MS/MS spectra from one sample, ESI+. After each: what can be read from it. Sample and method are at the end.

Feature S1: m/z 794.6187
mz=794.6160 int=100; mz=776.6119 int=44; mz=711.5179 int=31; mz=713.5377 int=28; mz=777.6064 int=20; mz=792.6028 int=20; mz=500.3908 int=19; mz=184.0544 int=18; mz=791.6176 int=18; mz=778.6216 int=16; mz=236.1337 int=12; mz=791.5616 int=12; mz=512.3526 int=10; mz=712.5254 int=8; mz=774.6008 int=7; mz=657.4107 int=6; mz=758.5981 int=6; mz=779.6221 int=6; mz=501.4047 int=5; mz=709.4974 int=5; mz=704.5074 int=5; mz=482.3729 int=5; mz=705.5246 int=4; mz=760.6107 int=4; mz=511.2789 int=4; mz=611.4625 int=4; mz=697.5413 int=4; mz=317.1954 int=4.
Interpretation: Precursor loses 2 H2O to 758.5981. No formula scored well. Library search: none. tR 8.1 min.

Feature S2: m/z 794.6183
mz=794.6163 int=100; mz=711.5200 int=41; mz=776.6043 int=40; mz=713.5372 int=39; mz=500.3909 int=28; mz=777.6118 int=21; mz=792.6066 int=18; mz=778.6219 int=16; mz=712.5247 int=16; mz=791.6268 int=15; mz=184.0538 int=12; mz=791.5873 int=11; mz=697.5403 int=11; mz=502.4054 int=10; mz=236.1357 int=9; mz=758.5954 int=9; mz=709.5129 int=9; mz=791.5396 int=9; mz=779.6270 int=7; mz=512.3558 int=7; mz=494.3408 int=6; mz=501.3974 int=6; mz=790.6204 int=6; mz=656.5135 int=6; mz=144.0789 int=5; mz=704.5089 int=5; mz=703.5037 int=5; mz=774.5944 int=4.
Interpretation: Precursor loses H2O to 776.6043, 2 H2O to 758.5954. No formula scored well. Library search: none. tR 8.2 min.

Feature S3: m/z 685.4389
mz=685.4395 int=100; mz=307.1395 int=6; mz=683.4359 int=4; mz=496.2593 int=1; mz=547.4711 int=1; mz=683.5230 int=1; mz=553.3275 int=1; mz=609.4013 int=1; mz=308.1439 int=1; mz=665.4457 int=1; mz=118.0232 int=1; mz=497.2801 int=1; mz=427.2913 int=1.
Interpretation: Ion formula probably C42H63NaO4P+. Another ion of the same compound would help confirm this. tR 8.4 min.

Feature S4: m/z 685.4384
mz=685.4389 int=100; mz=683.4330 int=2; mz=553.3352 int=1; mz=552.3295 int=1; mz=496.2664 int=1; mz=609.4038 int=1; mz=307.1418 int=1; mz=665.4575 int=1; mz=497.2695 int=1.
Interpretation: Ion formula probably C42H63NaO4P+. Another ion of the same compound would help confirm this. tR 8.4 min.

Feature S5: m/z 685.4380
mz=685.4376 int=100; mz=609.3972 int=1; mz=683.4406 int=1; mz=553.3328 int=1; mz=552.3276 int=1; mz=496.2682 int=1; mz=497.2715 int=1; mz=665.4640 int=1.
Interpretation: Ion formula probably C42H63NaO4P+. Another ion of the same compound would help confirm this. tR 8.4 min.

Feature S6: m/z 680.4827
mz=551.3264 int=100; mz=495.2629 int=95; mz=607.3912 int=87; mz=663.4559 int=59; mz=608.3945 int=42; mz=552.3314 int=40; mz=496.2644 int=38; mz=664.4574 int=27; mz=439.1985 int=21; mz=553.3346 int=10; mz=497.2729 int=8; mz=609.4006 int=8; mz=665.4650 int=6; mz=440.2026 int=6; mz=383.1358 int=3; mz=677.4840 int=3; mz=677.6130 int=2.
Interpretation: Ion formula probably C42H67NO4P+. This scan alone may not settle the call. tR 8.5 min.

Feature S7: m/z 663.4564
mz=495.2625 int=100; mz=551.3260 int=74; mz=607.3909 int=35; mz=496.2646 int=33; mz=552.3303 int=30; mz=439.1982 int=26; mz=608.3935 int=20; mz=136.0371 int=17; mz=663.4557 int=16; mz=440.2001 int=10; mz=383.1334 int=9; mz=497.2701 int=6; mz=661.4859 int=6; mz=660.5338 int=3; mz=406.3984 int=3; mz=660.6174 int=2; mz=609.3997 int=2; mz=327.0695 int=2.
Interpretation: Ion formula probably C42H64O4P+. Another ion of the same compound would help confirm this. tR 8.5 min.

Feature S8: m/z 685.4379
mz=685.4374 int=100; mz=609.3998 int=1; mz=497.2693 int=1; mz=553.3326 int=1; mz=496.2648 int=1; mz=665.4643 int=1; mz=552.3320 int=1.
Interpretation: Ion formula probably C42H63NaO4P+. Another ion of the same compound would help confirm this. tR 8.5 min.

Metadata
Sample origin: Suillellus amygdalinus
Mass spectrometer: impact HD
Sample: extract: methanol; material: mushroom fruiting body tissue; setting: wild collected, mushroom festival, rural
Dataset: Mount Pisgah Mushrooms 2019 Samples
Accession: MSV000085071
